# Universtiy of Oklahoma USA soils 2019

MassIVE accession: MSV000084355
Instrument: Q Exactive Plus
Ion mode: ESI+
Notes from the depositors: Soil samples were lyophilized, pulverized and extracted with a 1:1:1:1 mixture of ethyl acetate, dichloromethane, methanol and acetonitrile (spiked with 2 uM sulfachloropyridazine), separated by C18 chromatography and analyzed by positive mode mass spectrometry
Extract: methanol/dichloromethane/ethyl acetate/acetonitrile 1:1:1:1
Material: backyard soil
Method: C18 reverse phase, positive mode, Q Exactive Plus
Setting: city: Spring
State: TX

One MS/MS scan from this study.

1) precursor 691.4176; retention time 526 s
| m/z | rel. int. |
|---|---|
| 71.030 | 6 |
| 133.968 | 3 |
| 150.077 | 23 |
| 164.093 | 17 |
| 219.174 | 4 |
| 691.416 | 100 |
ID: Composition C40H60NaO8+; not identified further. This ion alone may not settle the call.
